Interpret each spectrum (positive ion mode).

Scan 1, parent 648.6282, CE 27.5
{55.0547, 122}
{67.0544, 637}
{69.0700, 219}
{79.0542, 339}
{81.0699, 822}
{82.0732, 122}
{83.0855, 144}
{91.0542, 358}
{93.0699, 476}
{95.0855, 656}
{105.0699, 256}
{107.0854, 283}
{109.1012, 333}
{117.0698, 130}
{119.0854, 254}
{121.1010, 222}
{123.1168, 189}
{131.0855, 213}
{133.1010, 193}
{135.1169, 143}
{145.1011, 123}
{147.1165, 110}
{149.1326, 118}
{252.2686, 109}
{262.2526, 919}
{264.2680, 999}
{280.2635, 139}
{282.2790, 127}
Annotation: Probably Cer 42:2;O2, C42H81NO3, as [M+H]+. Confidence 0.89. The spectrum may be mixed. It comes off at 1348 s.

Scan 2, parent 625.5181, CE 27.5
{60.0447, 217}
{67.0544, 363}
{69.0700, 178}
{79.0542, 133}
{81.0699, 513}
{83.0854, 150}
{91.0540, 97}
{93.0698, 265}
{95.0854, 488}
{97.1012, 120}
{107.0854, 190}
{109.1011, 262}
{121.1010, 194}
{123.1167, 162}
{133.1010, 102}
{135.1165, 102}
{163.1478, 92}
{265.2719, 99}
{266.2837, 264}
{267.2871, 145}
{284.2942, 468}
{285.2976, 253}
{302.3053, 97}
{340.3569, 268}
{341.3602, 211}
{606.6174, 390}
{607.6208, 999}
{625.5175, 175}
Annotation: Tentative composition C41H69O4+. The call may need more than this one scan. Confidence 0.69. The spectrum may be mixed. It comes off at 1349 s.

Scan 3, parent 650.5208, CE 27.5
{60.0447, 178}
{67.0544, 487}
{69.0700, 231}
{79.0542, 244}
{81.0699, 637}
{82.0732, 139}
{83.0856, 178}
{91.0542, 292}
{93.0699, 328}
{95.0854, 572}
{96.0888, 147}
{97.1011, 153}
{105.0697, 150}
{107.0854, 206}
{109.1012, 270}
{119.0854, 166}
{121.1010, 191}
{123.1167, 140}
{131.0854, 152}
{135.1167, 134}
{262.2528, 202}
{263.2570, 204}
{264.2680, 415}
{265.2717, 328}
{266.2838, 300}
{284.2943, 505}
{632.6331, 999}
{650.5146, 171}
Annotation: Fragments with one fitting formula: 109.1012 C8H13+, 95.0854 C7H11+, 93.0699 C7H9+, 91.0542 C7H7+, 81.0699 C6H9+, 79.0542 C6H7+, 69.0700 C5H9+, 67.0544 C5H7+. Often a marker: 91.0542 (benzyl or tropylium); isomers are possible. The spectrum may be mixed. It comes off at 1350 s.

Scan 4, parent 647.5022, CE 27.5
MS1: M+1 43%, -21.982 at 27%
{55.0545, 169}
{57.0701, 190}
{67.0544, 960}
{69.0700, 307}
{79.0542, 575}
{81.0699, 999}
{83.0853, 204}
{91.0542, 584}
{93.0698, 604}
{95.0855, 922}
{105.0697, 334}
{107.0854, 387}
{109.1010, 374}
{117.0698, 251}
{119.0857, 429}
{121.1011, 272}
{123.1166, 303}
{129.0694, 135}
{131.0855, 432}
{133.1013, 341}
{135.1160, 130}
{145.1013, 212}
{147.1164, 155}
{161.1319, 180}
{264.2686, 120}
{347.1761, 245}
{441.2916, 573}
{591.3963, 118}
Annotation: Likely formula C43H68O5 ([M+H-H2O]+, ion C43H67O4+). Confidence 0.87. It comes off at 1355 s.

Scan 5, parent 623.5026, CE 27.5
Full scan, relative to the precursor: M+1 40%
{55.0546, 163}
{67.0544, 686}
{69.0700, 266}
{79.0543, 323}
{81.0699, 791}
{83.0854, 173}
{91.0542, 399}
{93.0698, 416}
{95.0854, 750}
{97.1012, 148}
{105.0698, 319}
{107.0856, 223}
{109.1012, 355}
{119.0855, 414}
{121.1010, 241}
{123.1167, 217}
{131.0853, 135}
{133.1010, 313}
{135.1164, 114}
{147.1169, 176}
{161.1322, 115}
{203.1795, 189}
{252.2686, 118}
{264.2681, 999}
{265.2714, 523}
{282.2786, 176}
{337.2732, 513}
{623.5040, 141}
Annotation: The ion is C41H67O4+. Likely class: Glycerolipids. This scan alone may not settle the call. Confidence 0.95. It comes off at 1355 s.

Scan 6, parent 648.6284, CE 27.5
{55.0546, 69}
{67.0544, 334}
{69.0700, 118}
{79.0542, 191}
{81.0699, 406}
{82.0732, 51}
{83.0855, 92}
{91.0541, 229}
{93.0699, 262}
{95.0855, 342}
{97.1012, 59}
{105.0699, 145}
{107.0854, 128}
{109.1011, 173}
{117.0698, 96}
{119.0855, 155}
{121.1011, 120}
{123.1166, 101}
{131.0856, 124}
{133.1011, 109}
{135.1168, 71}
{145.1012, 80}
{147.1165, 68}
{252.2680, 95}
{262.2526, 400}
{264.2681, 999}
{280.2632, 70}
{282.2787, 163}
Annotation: Likely formula C42H81NO3 ([M+H]+, ion C42H82NO3+). Confidence 0.93. The spectrum may be mixed. It comes off at 1359 s.

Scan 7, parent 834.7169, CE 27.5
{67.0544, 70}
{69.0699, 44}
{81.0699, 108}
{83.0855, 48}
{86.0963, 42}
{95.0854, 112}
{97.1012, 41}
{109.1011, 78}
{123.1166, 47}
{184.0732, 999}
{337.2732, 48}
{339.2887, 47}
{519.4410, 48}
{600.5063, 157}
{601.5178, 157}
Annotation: Fragments with one fitting formula: 109.1011 C8H13+, 95.0854 C7H11+, 81.0699 C6H9+, 67.0544 C5H7+. The spectrum may be mixed. It comes off at 1359 s.

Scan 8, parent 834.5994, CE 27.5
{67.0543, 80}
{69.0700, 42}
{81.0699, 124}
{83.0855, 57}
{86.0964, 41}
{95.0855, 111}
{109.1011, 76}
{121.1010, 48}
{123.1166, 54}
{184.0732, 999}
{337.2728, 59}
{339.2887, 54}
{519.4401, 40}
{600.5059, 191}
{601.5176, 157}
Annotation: Likely formula C48H84NO8P ([M+H]+, ion C48H85NO8P+). Likely class: Glycerophospholipids. Confidence 0.83. The spectrum may be mixed. It comes off at 1359 s.

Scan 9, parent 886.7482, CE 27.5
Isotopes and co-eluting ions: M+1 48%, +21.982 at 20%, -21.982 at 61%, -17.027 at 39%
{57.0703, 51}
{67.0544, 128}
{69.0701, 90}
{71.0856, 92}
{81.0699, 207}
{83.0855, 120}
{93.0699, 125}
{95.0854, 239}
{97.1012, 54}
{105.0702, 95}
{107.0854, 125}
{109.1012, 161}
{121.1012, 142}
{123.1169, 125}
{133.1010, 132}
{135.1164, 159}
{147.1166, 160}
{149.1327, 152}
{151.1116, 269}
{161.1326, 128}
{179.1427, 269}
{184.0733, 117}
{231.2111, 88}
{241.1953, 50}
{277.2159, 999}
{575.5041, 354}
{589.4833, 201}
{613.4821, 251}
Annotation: Assigned ions: 575.5041 C37H67O4+, 277.2159 C18H29O2+, 151.1116 C10H15O+. Tentative composition C55H100NO7+. It comes off at 1361 s.

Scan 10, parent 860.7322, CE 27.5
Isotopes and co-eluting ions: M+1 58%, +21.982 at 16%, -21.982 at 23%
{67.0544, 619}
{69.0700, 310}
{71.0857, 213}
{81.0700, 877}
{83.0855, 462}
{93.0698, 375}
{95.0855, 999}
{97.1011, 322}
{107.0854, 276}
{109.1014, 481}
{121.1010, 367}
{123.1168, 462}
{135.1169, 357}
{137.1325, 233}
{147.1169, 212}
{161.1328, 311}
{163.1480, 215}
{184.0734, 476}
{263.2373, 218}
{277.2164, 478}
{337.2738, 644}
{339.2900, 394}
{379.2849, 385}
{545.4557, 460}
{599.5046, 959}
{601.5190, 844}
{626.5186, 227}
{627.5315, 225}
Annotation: Fragments with one fitting formula: 123.1168 C9H15+, 121.1010 C9H13+, 109.1014 C8H13+, 95.0855 C7H11+, 93.0698 C7H9+, 83.0855 C6H11+, 81.0700 C6H9+, 67.0544 C5H7+. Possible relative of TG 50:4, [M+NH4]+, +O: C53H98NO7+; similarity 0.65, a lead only. It comes off at 1362 s.

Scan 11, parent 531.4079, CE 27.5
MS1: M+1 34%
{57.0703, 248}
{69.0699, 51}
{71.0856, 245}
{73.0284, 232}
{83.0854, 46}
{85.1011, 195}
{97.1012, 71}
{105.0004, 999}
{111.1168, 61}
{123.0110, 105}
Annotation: Fragment formulas: 105.0004 C3H5O2S+, 57.0703 C4H9+. [M+H]+ of C30H58O5S; probably CCCCCCCCCCCCOC(=O)CCSCCC(=O)OCCCCCCC(O)CCCCC or a near isomer. Likely class: Carboxylic acids and derivatives. Confidence 0.87. It comes off at 1364 s.
Chance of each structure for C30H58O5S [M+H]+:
- 30% Didodecyl 3,3'-sulphinylbispropionate, CCCCCCCCCCCCOC(=O)CC[S+]([O-])CCC(=O)OCCCCCCCCCCCC
- 5% CCCCCCCCCCCCOC(=O)CCSCCC(=O)OCCCCCCC(O)CCCCC
- 4% CCCCCCCCCCCCOC(=O)CCSCC(O)C(=O)OCCCCCCCCCCCC
- 3% CC(C)CCCCCCCCCOC(=O)CC[S+]([O-])CCC(=O)OCCCCCCCCCC(C)C (in silico)
- 3% CCCCCCCCCCCCOC(=O)CCSCCC(=O)OCCCCCCCCCCCCO (in silico)
- 55% not listed

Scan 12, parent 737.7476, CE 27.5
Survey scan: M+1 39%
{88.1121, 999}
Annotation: Fragments with one fitting formula: 88.1121 C5H14N+. Tentative formulas, best first: C47H97N2O3+, score 0.90. If right, neutral C47H96N2O3, [M+H]+. It comes off at 1364 s.

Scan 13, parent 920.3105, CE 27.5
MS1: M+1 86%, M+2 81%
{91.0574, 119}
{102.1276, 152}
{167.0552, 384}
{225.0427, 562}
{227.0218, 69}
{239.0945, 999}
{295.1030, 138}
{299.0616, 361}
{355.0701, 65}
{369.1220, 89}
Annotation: Likely siloxane background ion. Confidence 0.95. It comes off at 1364 s.

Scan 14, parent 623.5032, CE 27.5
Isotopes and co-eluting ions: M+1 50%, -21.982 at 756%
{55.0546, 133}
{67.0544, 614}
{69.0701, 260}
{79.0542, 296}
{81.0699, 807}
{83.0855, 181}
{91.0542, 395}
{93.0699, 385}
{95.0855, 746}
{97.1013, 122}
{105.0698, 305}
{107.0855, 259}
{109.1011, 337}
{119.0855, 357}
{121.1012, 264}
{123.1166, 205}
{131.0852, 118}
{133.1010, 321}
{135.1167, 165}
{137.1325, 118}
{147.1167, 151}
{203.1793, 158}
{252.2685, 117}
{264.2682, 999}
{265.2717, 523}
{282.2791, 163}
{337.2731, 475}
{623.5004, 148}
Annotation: The ion is C41H67O4+. Likely class: Glycerolipids. Confidence 0.97. It comes off at 1366 s.

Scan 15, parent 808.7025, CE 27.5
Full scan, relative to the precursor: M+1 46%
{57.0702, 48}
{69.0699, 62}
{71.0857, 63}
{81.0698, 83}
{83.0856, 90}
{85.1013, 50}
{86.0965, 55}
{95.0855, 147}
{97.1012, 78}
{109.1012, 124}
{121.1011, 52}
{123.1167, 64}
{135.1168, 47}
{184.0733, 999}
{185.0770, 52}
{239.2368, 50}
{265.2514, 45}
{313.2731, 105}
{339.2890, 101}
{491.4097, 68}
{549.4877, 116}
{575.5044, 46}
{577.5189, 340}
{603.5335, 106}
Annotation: Fragments with one fitting formula: 123.1167 C9H15+, 109.1012 C8H13+, 97.1012 C7H13+, 95.0855 C7H11+, 83.0856 C6H11+, 81.0698 C6H9+, 71.0857 C5H11+, 69.0699 C5H9+. It comes off at 1367 s.

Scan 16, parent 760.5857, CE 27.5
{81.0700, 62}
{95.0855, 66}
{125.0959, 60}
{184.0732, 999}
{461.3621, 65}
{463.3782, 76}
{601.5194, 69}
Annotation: Peaks explained: 601.5194 C39H69O4+, 463.3782 C29H51O4+. Tentatively PE-NMe(20:1(11Z)/16:0), CCCCCCCCC=CCCCCCCCCCC(=O)OCC(COP(=O)(O)OCCNC)OC(=O)CCCCCCCCCCCCCCC or a related isomer (C42H82NO8P, [M+H]+). Likely class: Glycerophospholipids. Confidence 0.51. The spectrum may be mixed. It comes off at 1369 s.

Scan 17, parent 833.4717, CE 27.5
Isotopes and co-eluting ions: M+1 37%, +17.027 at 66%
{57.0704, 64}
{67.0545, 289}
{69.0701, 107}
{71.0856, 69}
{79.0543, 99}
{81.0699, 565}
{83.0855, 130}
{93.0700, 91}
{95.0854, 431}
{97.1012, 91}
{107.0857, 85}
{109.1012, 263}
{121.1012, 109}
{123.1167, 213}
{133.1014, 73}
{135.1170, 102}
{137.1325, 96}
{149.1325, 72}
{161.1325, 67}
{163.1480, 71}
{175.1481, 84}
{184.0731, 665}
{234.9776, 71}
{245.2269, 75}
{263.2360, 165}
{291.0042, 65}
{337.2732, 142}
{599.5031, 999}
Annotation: Fragments with one fitting formula: 123.1167 C9H15+, 121.1012 C9H13+, 109.1012 C8H13+, 95.0854 C7H11+, 83.0855 C6H11+, 81.0699 C6H9+, 69.0701 C5H9+, 67.0545 C5H7+. It comes off at 1369 s.

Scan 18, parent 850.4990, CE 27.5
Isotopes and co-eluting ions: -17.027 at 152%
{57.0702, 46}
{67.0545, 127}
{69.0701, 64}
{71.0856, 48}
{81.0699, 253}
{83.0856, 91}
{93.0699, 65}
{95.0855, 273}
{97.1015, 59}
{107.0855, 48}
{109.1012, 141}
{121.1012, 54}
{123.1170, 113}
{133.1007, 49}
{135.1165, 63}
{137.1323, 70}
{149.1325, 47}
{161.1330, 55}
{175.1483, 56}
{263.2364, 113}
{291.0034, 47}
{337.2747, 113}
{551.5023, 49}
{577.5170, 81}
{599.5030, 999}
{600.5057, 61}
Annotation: Fragments with one fitting formula: 137.1323 C10H17+, 123.1170 C9H15+, 109.1012 C8H13+, 95.0855 C7H11+, 93.0699 C7H9+, 83.0856 C6H11+, 81.0699 C6H9+, 67.0545 C5H7+. It comes off at 1369 s.

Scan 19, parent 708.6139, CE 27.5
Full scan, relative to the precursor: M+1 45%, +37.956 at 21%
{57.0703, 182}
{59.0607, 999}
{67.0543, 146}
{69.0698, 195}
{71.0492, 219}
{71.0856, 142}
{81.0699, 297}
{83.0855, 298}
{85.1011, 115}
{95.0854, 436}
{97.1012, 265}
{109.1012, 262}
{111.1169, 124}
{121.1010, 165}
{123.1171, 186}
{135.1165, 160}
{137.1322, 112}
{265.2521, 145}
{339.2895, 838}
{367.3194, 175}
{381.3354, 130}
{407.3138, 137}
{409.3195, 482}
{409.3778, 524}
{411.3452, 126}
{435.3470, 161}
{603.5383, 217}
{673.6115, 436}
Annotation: The ion is C43H82NO6+. Likely class: Glycerolipids. This scan alone may not settle the call. Confidence 0.97. It comes off at 1370 s.

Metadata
Mass spectrometer: Thermo Q Exactive Orbitrap
Run type: pooled QC
Method: positive mode
Sample metadata: material: Heart; treatment: High Fat Diet; sample source: Heart; genotype: WT
Data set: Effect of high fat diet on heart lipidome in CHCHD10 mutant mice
